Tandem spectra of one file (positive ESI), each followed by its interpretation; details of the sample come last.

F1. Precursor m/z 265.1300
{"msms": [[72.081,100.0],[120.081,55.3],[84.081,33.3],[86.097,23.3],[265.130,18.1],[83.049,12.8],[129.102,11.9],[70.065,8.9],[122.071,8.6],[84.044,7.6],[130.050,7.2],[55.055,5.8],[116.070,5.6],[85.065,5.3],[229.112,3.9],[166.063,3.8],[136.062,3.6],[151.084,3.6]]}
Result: Candidate ion formulas, none certain: C12H17N4O3+ 0.81; C10H22N2O4P+ 0.10. Top candidate: [M+H]+ of C12H16N4O3. If C12H17N4O3+: fragments: 130.050 C5H8NO3+, 129.102 C6H13N2O+, 122.071 C6H8N3+, 120.081 C8H10N+, 116.070 C5H10NO2+, 86.097 C5H12N+, 85.065 C5H9O+, 84.081 C5H10N+, 84.044 C4H6NO+, 83.049 C5H7O+, 72.081 C4H10N+, 70.065 C4H8N+, 55.055 C4H7+. RT = 81 s

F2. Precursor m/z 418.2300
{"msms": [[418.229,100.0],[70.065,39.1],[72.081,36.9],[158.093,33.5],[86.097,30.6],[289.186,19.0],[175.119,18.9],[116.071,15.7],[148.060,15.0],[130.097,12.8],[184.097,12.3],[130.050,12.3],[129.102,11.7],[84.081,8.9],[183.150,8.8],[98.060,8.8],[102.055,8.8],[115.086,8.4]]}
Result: Fragments with one fitting formula: 130.097 C5H12N3O+, 130.050 C5H8NO3+, 129.102 C6H13N2O+, 116.071 C5H10NO2+, 115.086 C5H11N2O+, 102.055 C4H8NO2+, 98.060 C5H8NO+, 86.097 C5H12N+, 84.081 C5H10N+, 72.081 C4H10N+, 70.065 C4H8N+. Possible markers: 86.097 (leucine or isoleucine immonium), 84.081 (lysine or pipecolate immonium), 70.065 (proline immonium). Candidate ion formulas, none certain: C17H32N5O7+ 0.11. RT = 81 s

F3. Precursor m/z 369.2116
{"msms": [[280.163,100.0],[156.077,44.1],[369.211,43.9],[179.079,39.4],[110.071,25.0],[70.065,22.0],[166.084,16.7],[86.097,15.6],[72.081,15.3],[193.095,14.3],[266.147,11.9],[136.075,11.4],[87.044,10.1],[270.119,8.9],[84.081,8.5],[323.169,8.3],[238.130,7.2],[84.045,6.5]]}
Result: Likely formula C17H28N4O5 ([M+H]+, ion C17H29N4O5+). A better scan would help confirm this. (p = 0.73). RT = 81 s.
Assigned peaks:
  369.211 C17H29N4O5+ (precursor)
  156.077 C6H10N3O2+
  136.075 C8H10NO+
  110.071 C5H8N3+
  87.044 C4H7O2+
  86.097 C5H12N+
  84.081 C5H10N+
  84.045 C4H6NO+
  72.081 C4H10N+
  70.065 C4H8N+

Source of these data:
Source given for the study: environmental samples
Instrument: Q Exactive
Preparation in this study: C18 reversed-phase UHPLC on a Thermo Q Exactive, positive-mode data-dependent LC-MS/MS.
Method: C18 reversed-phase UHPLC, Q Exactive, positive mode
Study: EMP 500 Metabolomics
MassIVE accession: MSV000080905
